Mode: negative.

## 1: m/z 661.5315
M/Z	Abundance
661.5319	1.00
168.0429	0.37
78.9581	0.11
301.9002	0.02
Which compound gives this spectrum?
Tentative composition C36H74N2O6P-. This ion alone may not settle the call. Retention time: 8.3 min. CE 25.

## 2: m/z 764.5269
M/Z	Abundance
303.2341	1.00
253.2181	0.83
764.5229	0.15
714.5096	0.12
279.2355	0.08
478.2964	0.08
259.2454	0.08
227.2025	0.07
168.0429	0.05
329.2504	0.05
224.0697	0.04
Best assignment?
Ion C43H75NO8P-, likely [M-H]- of C43H76NO8P; structure open. Class: Glycerophospholipids. Retention time: 8.4 min. CE 25.
Structure candidates for C43H76NO8P [M-H]-, most likely first: 0.29 CCCCCC=CCC=CCC=CCC=CCCCC(=O)OC(COC(=O)CCCCCCCC=CCCCCCC)COP(=O)(O)OCCN(C)C; 0.17 CCCCCC=CCC=CCC=CCC=CCCCC(=O)OCC(COP(=O)(O)OCCN(C)C)OC(=O)CCCCCCCC=CCCCCCC; 0.54 other

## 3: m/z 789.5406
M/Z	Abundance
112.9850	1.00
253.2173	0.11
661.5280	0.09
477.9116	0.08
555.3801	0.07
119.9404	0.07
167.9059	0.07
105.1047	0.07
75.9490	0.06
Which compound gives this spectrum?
Tentative composition C39H79N2NaO10P-. This ion alone may not settle the call. Retention time: 8.4 min. CE 25.

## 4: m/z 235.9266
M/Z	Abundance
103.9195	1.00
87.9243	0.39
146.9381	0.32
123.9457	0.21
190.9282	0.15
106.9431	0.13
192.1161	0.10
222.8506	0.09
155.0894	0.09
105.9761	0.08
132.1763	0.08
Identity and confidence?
Likely inorganic or metal-containing ion. Retention time: 8.4 min. CE 25.

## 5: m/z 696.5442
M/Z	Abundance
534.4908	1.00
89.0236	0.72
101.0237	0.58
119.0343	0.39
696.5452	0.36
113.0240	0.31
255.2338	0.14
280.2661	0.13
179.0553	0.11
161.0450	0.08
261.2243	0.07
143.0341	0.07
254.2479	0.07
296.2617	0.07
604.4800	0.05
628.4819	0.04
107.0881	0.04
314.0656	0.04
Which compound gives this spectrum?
Precursor loses C6H10O5 to 534.4908. Peaks explained: 534.4908 C34H64NO3-, 255.2338 C16H31O2-, 113.0240 C5H5O3-. [M-H]- of HexCer 34:2;O2, C40H75NO8. Retention time: 8.5 min. CE 25.

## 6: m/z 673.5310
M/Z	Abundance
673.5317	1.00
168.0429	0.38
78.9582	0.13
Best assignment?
Ion C37H74N2O6P-, likely [M-H]- of C37H75N2O6P; structure open. Retention time: 8.6 min. CE 25.

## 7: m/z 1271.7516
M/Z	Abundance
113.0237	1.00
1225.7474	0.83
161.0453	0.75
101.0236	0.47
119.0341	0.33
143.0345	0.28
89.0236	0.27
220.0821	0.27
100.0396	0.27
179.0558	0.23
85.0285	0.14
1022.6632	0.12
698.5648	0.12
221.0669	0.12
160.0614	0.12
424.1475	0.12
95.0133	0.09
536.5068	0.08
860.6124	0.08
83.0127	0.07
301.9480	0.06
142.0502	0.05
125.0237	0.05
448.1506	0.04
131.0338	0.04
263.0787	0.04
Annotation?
Precursor loses CH2O2 to 1225.7474. Peaks explained: 1225.7474 C60H109N2O23-, 161.0453 C6H9O5-. Ion formula C61H111N2O25-; adduct and structure open. Retention time: 8.6 min. CE 25.

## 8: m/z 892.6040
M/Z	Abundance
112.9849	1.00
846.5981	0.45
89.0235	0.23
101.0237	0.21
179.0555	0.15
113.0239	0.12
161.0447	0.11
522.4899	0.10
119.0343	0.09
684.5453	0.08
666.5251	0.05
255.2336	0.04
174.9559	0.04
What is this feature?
Precursor loses CH2O2 to 846.5981. Fragments: 846.5981 C45H84NO13-, 113.0239 C5H5O3-, 101.0237 C4H5O3-. Ion formula C46H86NO15-; adduct and structure open. Retention time: 8.6 min. CE 25.

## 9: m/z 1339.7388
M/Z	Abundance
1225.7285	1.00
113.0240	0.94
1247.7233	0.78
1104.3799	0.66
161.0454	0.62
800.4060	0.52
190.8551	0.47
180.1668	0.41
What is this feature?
Tentative composition C62H112N2NaO27-. This ion alone may not settle the call. Retention time: 8.6 min. CE 25.

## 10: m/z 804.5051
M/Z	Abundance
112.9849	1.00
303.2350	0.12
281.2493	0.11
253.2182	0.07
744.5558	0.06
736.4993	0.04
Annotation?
Ion formula C41H75NO12P-; adduct and structure open. This ion alone may not settle the call. Some main peaks are unassigned, so the spectrum may be mixed. Retention time: 8.6 min. CE 25.

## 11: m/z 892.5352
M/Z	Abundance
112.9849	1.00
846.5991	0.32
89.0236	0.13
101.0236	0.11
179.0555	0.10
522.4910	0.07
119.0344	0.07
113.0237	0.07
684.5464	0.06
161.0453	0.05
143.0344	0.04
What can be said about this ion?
Ion formula C46H80NNaO12P-; adduct and structure open. This ion alone may not settle the call. The spectrum may be mixed. Retention time: 8.6 min. CE 25.

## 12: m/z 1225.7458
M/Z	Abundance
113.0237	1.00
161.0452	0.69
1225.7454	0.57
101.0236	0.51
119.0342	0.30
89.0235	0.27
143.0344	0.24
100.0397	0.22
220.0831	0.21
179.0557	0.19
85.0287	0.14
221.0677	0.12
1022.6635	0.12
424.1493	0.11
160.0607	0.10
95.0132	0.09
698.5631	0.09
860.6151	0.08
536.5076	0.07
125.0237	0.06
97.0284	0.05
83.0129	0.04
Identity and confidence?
Precursor loses C8H13NO5 to 1022.6635. Fragments: 220.0831 C8H14NO6-, 161.0452 C6H9O5-. Ion formula C60H109N2O23-; adduct and structure open. Retention time: 8.6 min. CE 25.

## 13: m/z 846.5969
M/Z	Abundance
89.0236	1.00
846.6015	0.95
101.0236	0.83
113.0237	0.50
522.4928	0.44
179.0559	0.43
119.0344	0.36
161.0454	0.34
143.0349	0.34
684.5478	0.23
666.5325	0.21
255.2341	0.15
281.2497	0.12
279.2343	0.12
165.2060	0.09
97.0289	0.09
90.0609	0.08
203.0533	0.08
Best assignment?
Precursor loses C6H12O6 to 666.5325. Ion formula C45H84NO13-; adduct and structure open. Retention time: 8.6 min. CE 25.

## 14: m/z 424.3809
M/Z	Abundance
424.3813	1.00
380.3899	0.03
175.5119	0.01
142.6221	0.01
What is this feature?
Precursor loses CO2 to 380.3899. Ion C26H50NO3-, likely [M-H]- of C26H51NO3; structure open. A better scan would help confirm this. Retention time: 8.6 min. CE 25.
Structure candidates for C26H51NO3 [M-H]-, most likely first: 0.42 Tetracosanoylglycine, CCCCCCCCCCCCCCCCCCCCCCCC(=O)NCC(=O)O; 0.58 other

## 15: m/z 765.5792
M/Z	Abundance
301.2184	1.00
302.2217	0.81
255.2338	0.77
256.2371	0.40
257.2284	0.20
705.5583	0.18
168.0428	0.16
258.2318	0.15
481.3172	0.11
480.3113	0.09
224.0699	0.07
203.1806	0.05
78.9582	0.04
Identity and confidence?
Likely the lipid SM 34:0;O3 (C39H81N2O7P, [M+HCOO]-). A better scan would help confirm this. The spectrum may be mixed. Retention time: 8.7 min. CE 25.

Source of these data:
Sample origin: Homo sapiens
Acquired on: ABI Sciex 6600 TripleTOF
Sample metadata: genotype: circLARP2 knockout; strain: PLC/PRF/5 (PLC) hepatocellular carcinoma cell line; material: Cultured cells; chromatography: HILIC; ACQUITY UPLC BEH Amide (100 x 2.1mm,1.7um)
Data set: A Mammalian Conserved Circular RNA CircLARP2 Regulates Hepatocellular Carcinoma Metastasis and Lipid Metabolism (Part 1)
